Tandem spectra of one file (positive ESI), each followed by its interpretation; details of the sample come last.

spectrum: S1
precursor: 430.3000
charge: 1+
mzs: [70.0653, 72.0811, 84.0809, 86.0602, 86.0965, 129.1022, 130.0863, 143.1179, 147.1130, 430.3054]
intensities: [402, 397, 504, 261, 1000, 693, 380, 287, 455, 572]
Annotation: Small ions: 147.1130 C6H15N2O2+, 143.1179 C7H15N2O+, 130.0863 C6H12NO2+, 129.1022 C6H13N2O+, 86.0965 C5H12N+, 86.0602 C4H8NO+, 84.0809 C5H10N+, 72.0811 C4H10N+, 70.0653 C4H8N+. Possible markers: 86.0965 (leucine or isoleucine immonium), 84.0809 (lysine or pipecolate immonium), 70.0653 (proline immonium). RT 0.5 min.

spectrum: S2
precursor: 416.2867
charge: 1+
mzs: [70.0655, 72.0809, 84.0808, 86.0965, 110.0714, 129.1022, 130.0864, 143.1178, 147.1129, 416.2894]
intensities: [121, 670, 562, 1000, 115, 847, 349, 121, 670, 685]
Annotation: Small ions: 147.1129 C6H15N2O2+, 143.1178 C7H15N2O+, 130.0864 C6H12NO2+, 129.1022 C6H13N2O+, 110.0714 C5H8N3+, 86.0965 C5H12N+, 84.0808 C5H10N+, 72.0809 C4H10N+, 70.0655 C4H8N+. Possible markers: 86.0965 (leucine or isoleucine immonium), 84.0808 (lysine or pipecolate immonium). Candidate ion formulas, none certain: C19H38N5O5+ (score 0.11, explains 92%). RT 0.6 min.

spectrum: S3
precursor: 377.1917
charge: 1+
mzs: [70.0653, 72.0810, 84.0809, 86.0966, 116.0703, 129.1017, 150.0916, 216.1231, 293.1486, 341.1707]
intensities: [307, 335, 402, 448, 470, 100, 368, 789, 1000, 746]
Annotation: Ion C16H29N2O8+, likely [M+H]+ of C16H28N2O8; structure open. (p = 0.89). RT 0.6 min.
Annotated peaks: 70.0653 = C4H8N+; 72.0810 = C4H10N+; 84.0809 = C5H10N+; 86.0966 = C5H12N+; 116.0703 = C5H10NO2+; 129.1017 = C6H13N2O+; 150.0916 = C9H12NO+; 216.1231 = C10H18NO4+ (loss of C6H11NO4); 293.1486 = C15H21N2O4+ (loss of CH8O4); 341.1707 = C16H25N2O6+ (loss of 2 H2O)
Possible structures for C16H28N2O8 [M+H]+ (probability): CC(C)C(NCC(=O)C(O)C(O)C(O)CO)C(=O)N1CCCC1C(=O)O (in silico), p=0.09; CC(C)C(NCC1(O)OC(CO)C(O)C1O)C(=O)N1CCCC1C(=O)O (in silico), p=0.05; none of these, p=0.86

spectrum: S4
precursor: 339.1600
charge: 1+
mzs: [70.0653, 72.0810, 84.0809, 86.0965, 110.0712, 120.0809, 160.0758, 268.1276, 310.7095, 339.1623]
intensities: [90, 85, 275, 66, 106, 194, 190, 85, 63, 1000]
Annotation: Small ions: 120.0809 C8H10N+, 110.0712 C5H8N3+, 86.0965 C5H12N+, 84.0809 C5H10N+, 72.0810 C4H10N+, 70.0653 C4H8N+. Possible markers: 120.0809 (phenylalanine immonium), 110.0712 (histidine immonium), 86.0965 (leucine or isoleucine immonium). RT 0.6 min.

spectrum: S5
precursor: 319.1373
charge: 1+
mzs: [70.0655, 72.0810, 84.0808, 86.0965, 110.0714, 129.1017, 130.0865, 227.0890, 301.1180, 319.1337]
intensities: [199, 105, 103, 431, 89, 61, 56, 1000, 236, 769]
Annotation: Small ions: 130.0865 C6H12NO2+, 110.0714 C5H8N3+, 86.0965 C5H12N+, 84.0808 C5H10N+, 72.0810 C4H10N+, 70.0655 C4H8N+. Possible markers: 86.0965 (leucine or isoleucine immonium), 70.0655 (proline immonium). RT 0.6 min.

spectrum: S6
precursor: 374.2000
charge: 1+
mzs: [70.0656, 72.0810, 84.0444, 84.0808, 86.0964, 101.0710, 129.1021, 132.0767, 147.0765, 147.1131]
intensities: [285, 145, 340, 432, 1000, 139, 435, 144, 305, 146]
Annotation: Small ions: 147.1131 C6H15N2O2+, 147.0765 C5H11N2O3+, 129.1021 C6H13N2O+, 101.0710 C4H9N2O+, 86.0964 C5H12N+, 84.0808 C5H10N+, 84.0444 C4H6NO+, 72.0810 C4H10N+, 70.0656 C4H8N+. Possible markers: 86.0964 (leucine or isoleucine immonium), 84.0808 (lysine or pipecolate immonium), 84.0444 (glutamate or glutamine fragment). RT 0.7 min.

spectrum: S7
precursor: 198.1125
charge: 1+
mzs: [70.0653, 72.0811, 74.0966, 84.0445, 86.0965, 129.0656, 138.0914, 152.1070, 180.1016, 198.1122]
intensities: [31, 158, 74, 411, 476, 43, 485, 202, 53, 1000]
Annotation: Ion formula C10H16NO3+; adduct and structure open. A better scan would help confirm this. (p = 0.97). RT 0.7 min.
Annotated peaks: 70.0653 = C4H8N+ (loss of C6H8O3); 72.0811 = C4H10N+ (loss of C6H6O3); 74.0966 = C4H12N+ (loss of C6H4O3); 84.0445 = C4H6NO+ (loss of C6H10O2); 86.0965 = C5H12N+ (loss of C5H4O3); 138.0914 = C8H12NO+ (loss of C2H4O2); 152.1070 = C9H14NO+ (loss of CH2O2); 180.1016 = C10H14NO2+ (loss of H2O); 198.1122 = C10H16NO3+ (precursor)

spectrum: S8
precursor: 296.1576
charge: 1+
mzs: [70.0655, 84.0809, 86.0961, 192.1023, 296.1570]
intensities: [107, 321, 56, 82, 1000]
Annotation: Ion C12H23N3NaO4+, likely [M+Na]+ of C12H23N3O4; structure open. A better scan would help confirm this. (p = 0.75). RT 0.8 min.
Annotated peaks: 70.0655 = C4H8N+; 84.0809 = C5H10N+; 86.0961 = C5H12N+; 192.1023 = C11H14NO2+ (loss of CH9N2NaO2); 296.1570 = C12H23N3NaO4+ (precursor)

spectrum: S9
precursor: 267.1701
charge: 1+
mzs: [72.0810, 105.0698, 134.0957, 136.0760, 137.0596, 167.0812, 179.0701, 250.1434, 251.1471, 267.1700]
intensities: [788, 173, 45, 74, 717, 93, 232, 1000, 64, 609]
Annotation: [M+H]+ of C14H22N2O3, probably COc1cc(CCC(=O)NCCCCN)ccc1O. Likely class: Phenols. (p = 0.76). RT 0.9 min.
Annotated peaks: 72.0810 = C4H10N+ (*CCCCN); 105.0698 = C8H9+ (loss of C6H14N2O3); 134.0957 = C9H12N+ (loss of C5H11NO3); 136.0760 = C8H10NO+ (loss of C6H13NO2); 137.0596 = C8H9O2+ (*Cc1ccc(O)c(OC)c1); 167.0812 = C8H11N2O2+ (loss of C6H12O); 179.0701 = C10H11O3+ (*C(=O)CCc1ccc(O)c(OC)c1); 250.1434 = C14H20NO3+ (loss of NH3); 267.1700 = C14H23N2O3+ (precursor)
Possible structures for C14H22N2O3 [M+H]+ (probability): COc1cc(CCC(=O)NCCCCN)ccc1O, p=0.76; none of these, p=0.24

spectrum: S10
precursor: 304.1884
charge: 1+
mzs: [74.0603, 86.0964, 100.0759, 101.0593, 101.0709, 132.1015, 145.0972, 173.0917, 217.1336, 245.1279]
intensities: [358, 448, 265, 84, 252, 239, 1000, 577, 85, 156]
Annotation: Small ions: 145.0972 C6H13N2O2+, 101.0709 C4H9N2O+, 100.0759 C5H10NO+, 86.0964 C5H12N+, 74.0603 C3H8NO+. Possible markers: 86.0964 (leucine or isoleucine immonium). RT 1.0 min.

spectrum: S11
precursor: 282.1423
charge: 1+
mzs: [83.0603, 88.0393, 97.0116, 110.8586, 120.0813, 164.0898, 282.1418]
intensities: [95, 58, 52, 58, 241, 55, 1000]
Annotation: Small ions: 88.0393 C3H6NO2+, 83.0603 C4H7N2+. RT 1.0 min.

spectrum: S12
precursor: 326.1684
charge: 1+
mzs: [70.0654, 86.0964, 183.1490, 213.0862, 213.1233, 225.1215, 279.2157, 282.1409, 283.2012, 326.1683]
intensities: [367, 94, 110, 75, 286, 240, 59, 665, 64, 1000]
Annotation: Ion C13H25N3NaO5+, likely [M+Na]+ of C13H25N3O5; structure open. (p = 0.82). RT 1.1 min.
Annotated peaks: 70.0654 = C4H8N+; 86.0964 = C5H12N+; 183.1490 = C10H19N2O+ (loss of C3H6NNaO4); 213.0862 = C9H13N2O4+ (loss of C4H12NNaO); 213.1233 = C10H17N2O3+ (loss of C3H8NNaO2); 225.1215 = C9H18N2NaO3+ (loss of C4H7NO2); 326.1683 = C13H25N3NaO5+ (precursor)

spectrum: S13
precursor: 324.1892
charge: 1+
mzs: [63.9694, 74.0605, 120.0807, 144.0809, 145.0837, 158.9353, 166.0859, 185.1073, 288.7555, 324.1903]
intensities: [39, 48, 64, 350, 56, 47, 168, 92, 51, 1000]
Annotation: Small ions: 120.0807 C8H10N+, 74.0605 C3H8NO+. Possible markers: 120.0807 (phenylalanine immonium). RT 1.4 min.

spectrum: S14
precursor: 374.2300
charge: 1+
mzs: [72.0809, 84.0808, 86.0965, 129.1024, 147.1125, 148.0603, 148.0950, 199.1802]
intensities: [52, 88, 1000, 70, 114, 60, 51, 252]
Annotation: [M+H]+ of C17H31N3O6; a weak lead is Ile-Ile-Glu, CCC(C)C(N)C(=O)NC(C(=O)NC(CCC(=O)O)C(=O)O)C(C)CC or something close to it. (p = 0.51). RT 1.4 min.
Annotated peaks: 72.0809 = C4H10N+; 84.0808 = C5H10N+; 86.0965 = C5H12N+; 129.1024 = C6H13N2O+; 147.1125 = C6H15N2O2+; 148.0603 = C5H10NO4+; 199.1802 = C11H23N2O+ (loss of C6H9NO5)
Possible structures for C17H31N3O6 [M+H]+ (probability): Ile-Ile-Glu, CCC(C)C(N)C(=O)NC(C(=O)NC(CCC(=O)O)C(=O)O)C(C)CC, p=0.16; Leu-Leu-Glu, CC(C)CC(N)C(=O)NC(CC(C)C)C(=O)NC(CCC(=O)O)C(=O)O, p=0.10; Ile-Leu-Glu, CCC(C)C(N)C(=O)NC(CC(C)C)C(=O)NC(CCC(=O)O)C(=O)O, p=0.07; Leu-Ile-Glu, CCC(C)C(NC(=O)C(N)CC(C)C)C(=O)NC(CCC(=O)O)C(=O)O, p=0.05; none of these, p=0.62

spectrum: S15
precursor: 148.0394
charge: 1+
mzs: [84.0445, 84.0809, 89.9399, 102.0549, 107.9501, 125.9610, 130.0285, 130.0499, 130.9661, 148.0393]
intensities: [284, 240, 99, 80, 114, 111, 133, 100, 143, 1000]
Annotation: Ion C8H6NO2+, likely [M+H]+ of C8H5NO2; structure open. RT 2.0 min.

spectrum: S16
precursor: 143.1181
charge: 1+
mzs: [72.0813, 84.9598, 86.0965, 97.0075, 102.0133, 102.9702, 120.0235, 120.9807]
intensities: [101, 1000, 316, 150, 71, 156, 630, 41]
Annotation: Ion C7H15N2O+, likely [M+H]+ of C7H14N2O; structure open. Much of the strong signal is not assigned to this ion. RT 2.0 min.

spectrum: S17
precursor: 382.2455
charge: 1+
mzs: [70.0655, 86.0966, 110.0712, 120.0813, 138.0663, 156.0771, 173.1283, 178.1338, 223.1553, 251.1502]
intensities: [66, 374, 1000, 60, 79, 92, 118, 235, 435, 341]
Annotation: [M+H]+ of C18H31N5O4; a weak lead is CCC(C)C(NC(=O)C(Cc1cnc[nH]1)NC(=O)C(N)CC(C)C)C(=O)O or something close to it. (p = 0.52). RT 2.1 min.
Annotated peaks: 70.0655 = C4H8N+; 86.0966 = C5H12N+; 110.0712 = C5H8N3+; 120.0813 = C8H10N+; 138.0663 = C6H8N3O+; 156.0771 = C6H10N3O2+; 173.1283 = C8H17N2O2+; 178.1338 = C10H16N3+; 223.1553 = C11H19N4O+ (loss of C7H13NO3); 251.1502 = C12H19N4O2+ (loss of C6H13NO2)

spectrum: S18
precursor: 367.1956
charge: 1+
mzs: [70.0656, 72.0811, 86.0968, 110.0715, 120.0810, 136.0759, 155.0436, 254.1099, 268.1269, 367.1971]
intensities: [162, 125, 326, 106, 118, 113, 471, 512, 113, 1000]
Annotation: Ion C15H28N4NaO5+, likely [M+Na]+ of C15H28N4O5; structure open. (p = 0.76). RT 2.1 min.
Annotated peaks: 70.0656 = C4H8N+; 72.0811 = C4H10N+; 86.0968 = C5H12N+; 110.0715 = C5H8N3+; 120.0810 = C8H10N+; 136.0759 = C8H10NO+; 155.0436 = C4H8N2NaO3+; 254.1099 = C9H17N3NaO4+ (loss of C6H11NO); 268.1269 = C10H19N3NaO4+ (loss of C5H9NO); 367.1971 = C15H28N4NaO5+ (precursor)

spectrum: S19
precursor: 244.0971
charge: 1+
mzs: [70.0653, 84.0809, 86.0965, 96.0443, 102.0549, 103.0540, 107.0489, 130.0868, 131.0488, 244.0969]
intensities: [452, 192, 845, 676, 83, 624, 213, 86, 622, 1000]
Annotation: Tentative composition C14H14NO3+. (p = 0.86). RT 2.2 min.
Annotated peaks: 70.0653 = C4H8N+ (loss of C10H6O3); 96.0443 = C5H6NO+ (loss of C9H8O2); 102.0549 = C4H8NO2+ (loss of C10H6O); 103.0540 = C8H7+ (loss of C6H7NO3); 107.0489 = C7H7O+ (loss of C7H7NO2); 131.0488 = C9H7O+ (loss of C5H7NO2); 244.0969 = C14H14NO3+ (precursor)
Possible structures for C14H14NO3 [M]+ (probability): 2-(3-hydroxypyridin-1-ium-1-yl)-3-phenylpropanoate, O=C(O)C(Cc1ccccc1)[n+]1cccc(O)c1, p=0.30; none of these, p=0.70

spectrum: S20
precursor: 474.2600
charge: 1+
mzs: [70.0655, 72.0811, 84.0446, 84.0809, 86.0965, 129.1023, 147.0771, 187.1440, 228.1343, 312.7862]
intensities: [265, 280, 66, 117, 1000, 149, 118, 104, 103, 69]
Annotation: Small ions: 129.1023 C6H13N2O+, 86.0965 C5H12N+, 84.0809 C5H10N+, 84.0446 C4H6NO+, 72.0811 C4H10N+, 70.0655 C4H8N+. Possible markers: 86.0965 (leucine or isoleucine immonium), 70.0655 (proline immonium). RT 2.2 min.

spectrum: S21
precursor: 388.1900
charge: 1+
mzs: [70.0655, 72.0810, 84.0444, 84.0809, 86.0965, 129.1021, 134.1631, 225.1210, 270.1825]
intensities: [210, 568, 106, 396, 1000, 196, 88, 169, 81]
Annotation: Small ions: 129.1021 C6H13N2O+, 86.0965 C5H12N+, 84.0809 C5H10N+, 84.0444 C4H6NO+, 72.0810 C4H10N+, 70.0655 C4H8N+. Possible markers: 86.0965 (leucine or isoleucine immonium), 84.0809 (lysine or pipecolate immonium), 70.0655 (proline immonium). RT 2.3 min.

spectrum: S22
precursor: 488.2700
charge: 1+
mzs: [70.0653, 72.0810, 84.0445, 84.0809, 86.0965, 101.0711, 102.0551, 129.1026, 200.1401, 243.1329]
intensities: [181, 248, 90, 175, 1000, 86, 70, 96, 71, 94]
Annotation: Tentative composition C21H38N5O8+. (p = 0.66). RT 2.4 min.
Annotated peaks: 70.0653 = C4H8N+; 72.0810 = C4H10N+; 84.0445 = C4H6NO+; 84.0809 = C5H10N+; 86.0965 = C5H12N+; 101.0711 = C4H9N2O+; 102.0551 = C4H8NO2+; 129.1026 = C6H13N2O+; 200.1401 = C9H18N3O2+; 243.1329 = C11H19N2O4+

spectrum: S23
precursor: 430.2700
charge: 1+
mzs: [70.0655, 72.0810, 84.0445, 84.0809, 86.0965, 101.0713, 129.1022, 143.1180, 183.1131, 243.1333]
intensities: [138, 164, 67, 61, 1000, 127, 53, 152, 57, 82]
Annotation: Candidate ion formulas, none certain: C24H36N3O4+ (score 0.54, explains 97%). Top candidate: [M+H]+ of C24H35N3O4. Under C24H36N3O4+: fragments: 243.1333 C11H19N2O4+, 183.1131 C9H15N2O2+, 143.1180 C7H15N2O+, 129.1022 C6H13N2O+, 101.0713 C4H9N2O+, 86.0965 C5H12N+, 84.0809 C5H10N+, 84.0445 C4H6NO+, 72.0810 C4H10N+, 70.0655 C4H8N+. RT 2.5 min.

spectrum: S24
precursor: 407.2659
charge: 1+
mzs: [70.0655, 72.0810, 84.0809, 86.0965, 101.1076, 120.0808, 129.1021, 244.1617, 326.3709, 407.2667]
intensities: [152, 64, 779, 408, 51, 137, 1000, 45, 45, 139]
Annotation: Ion C21H35N4O4+, likely [M+H]+ of C21H34N4O4; structure open. Likely class: Polypeptides. (p = 0.98). RT 2.5 min.
Annotated peaks: 70.0655 = C4H8N+; 72.0810 = C4H10N+; 84.0809 = C5H10N+; 86.0965 = C5H12N+; 101.1076 = C5H13N2+; 120.0808 = C8H10N+; 129.1021 = C6H13N2O+; 407.2667 = C21H35N4O4+ (precursor)
Possible structures for C21H34N4O4 [M+H]+ (probability): Lys-Leu-Phe, CC(C)CC(NC(=O)C(N)CCCCN)C(=O)NC(Cc1ccccc1)C(=O)O, p=0.17; Lys-Ile-Phe, CCC(C)C(NC(=O)C(N)CCCCN)C(=O)NC(Cc1ccccc1)C(=O)O, p=0.12; Leu-Lys-Phe, CC(C)CC(N)C(=O)NC(CCCCN)C(=O)NC(Cc1ccccc1)C(=O)O, p=0.05; none of these, p=0.66

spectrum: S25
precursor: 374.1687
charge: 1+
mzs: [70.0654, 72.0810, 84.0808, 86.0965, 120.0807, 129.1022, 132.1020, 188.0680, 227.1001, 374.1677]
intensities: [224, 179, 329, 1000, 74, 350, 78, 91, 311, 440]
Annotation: [M+Na]+ of C17H25N3O5; a weak lead is Val-Ser-Phe, CC(C)C(N)C(=O)NC(CO)C(=O)NC(Cc1ccccc1)C(=O)O or something close to it. Another ion of the same compound would help confirm this. (p = 0.64). RT 2.5 min.
Annotated peaks: 70.0654 = C4H8N+; 72.0810 = C4H10N+; 84.0808 = C5H10N+; 86.0965 = C5H12N+; 120.0807 = C8H10N+; 129.1022 = C6H13N2O+; 132.1020 = C6H14NO2+; 188.0680 = C9H11NNaO2+ (loss of C8H14N2O3); 227.1001 = C8H16N2NaO4+ (loss of C9H9NO); 374.1677 = C17H25N3NaO5+ (precursor)

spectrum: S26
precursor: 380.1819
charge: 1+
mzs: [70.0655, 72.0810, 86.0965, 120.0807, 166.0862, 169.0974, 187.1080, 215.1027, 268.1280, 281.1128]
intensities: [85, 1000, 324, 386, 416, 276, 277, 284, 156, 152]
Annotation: [M+H]+ of C18H25N3O6; a weak lead is Val-Asp-Phe, CC(C)C(N)C(=O)NC(CC(=O)O)C(=O)NC(Cc1ccccc1)C(=O)O or something close to it. Likely class: Polypeptides. (p = 0.57). RT 2.5 min.
Annotated peaks: 70.0655 = C4H8N+; 72.0810 = C4H10N+; 86.0965 = C5H12N+; 120.0807 = C8H10N+; 166.0862 = C9H12NO2+; 169.0974 = C8H13N2O2+; 187.1080 = C8H15N2O3+ (loss of C10H11NO3); 215.1027 = C9H15N2O4+ (loss of C9H11NO2); 268.1280 = C12H18N3O4+ (loss of C6H8O2); 281.1128 = C13H17N2O5+ (loss of C5H9NO)
Possible structures for C18H25N3O6 [M+H]+ (probability): Val-Asp-Phe, CC(C)C(N)C(=O)NC(CC(=O)O)C(=O)NC(Cc1ccccc1)C(=O)O, p=0.57; none of these, p=0.43

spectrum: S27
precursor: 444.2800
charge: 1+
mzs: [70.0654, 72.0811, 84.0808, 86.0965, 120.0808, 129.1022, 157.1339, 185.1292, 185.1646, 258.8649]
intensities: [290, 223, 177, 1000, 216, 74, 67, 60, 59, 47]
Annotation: Tentative composition C20H38N5O6+. Another ion of the same compound would help confirm this. (p = 0.65). RT 2.6 min.
Annotated peaks: 70.0654 = C4H8N+; 72.0811 = C4H10N+; 84.0808 = C5H10N+; 86.0965 = C5H12N+; 120.0808 = C8H10N+; 129.1022 = C6H13N2O+; 157.1339 = C8H17N2O+; 185.1292 = C9H17N2O2+; 185.1646 = C10H21N2O+

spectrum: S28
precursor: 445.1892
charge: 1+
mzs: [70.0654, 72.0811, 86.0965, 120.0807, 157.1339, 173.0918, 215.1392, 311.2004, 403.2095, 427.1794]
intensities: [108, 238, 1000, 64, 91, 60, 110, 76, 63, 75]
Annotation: Small ions: 173.0918 C7H13N2O3+, 157.1339 C8H17N2O+, 120.0807 C8H10N+, 86.0965 C5H12N+, 72.0811 C4H10N+, 70.0654 C4H8N+. Possible markers: 86.0965 (leucine or isoleucine immonium). Candidate ion formulas, none certain: C23H30N2O5P+ (score 0.16, explains 86%). RT 2.9 min.

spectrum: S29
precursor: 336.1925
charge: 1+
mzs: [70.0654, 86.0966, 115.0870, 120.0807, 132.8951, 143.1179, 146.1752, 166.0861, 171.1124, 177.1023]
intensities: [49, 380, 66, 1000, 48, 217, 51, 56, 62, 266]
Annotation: [M+H]+ of C17H25N3O4; a weak lead is Gly-Leu-Phe, CC(C)CC(NC(=O)CN)C(=O)NC(Cc1ccccc1)C(=O)O or something close to it. (p = 0.51). RT 3.0 min.
Annotated peaks: 70.0654 = C4H8N+; 86.0966 = C5H12N+; 115.0870 = C5H11N2O+; 120.0807 = C8H10N+; 143.1179 = C7H15N2O+ (loss of C10H11NO3); 166.0861 = C9H12NO2+ (loss of C8H14N2O2); 171.1124 = C8H15N2O2+ (loss of C9H11NO2); 177.1023 = C10H13N2O+ (loss of C7H13NO3)
Possible structures for C17H25N3O4 [M+H]+ (probability): Gly-Leu-Phe, CC(C)CC(NC(=O)CN)C(=O)NC(Cc1ccccc1)C(=O)O, p=0.29; Gly-Phe-Leu, CC(C)CC(NC(=O)C(Cc1ccccc1)NC(=O)CN)C(=O)O, p=0.05; Gly-Phe-Ile, CCC(C)C(NC(=O)C(Cc1ccccc1)NC(=O)CN)C(=O)O, p=0.05; Gly-Ile-Phe, CCC(C)C(NC(=O)CN)C(=O)NC(Cc1ccccc1)C(=O)O, p=0.05; none of these, p=0.56

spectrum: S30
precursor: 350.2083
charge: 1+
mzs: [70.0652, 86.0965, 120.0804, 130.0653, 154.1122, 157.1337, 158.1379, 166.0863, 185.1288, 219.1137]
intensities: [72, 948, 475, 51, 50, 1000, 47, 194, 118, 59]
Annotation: Likely Ile-Ala-Phe, CCC(C)C(N)C(=O)NC(C)C(=O)NC(Cc1ccccc1)C(=O)O or a close isomer (C18H27N3O4, [M+H]+). Likely class: Polypeptides. (p = 0.71). RT 3.1 min.
Annotated peaks: 70.0652 = C4H8N+; 86.0965 = C5H12N+; 120.0804 = C8H10N+; 130.0653 = C9H8N+; 157.1337 = C8H17N2O+ (loss of C10H11NO3); 166.0863 = C9H12NO2+ (loss of C9H16N2O2); 185.1288 = C9H17N2O2+ (loss of C9H11NO2); 219.1137 = C12H15N2O2+ (loss of C6H13NO2)
Possible structures for C18H27N3O4 [M+H]+ (probability): Ile-Ala-Phe, CCC(C)C(N)C(=O)NC(C)C(=O)NC(Cc1ccccc1)C(=O)O, p=0.71; Leu-Ala-Phe, CC(C)CC(N)C(=O)NC(C)C(=O)NC(Cc1ccccc1)C(=O)O, p=0.06; none of these, p=0.23

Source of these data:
Organism: Rattus
Mass spectrometer: Q Exactive
Preparation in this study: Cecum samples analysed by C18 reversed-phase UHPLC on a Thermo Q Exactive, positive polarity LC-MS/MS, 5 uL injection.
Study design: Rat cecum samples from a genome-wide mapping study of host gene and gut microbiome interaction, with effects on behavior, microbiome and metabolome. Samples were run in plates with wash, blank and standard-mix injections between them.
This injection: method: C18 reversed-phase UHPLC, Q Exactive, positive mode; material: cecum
Project: SEED - Rat Cecum
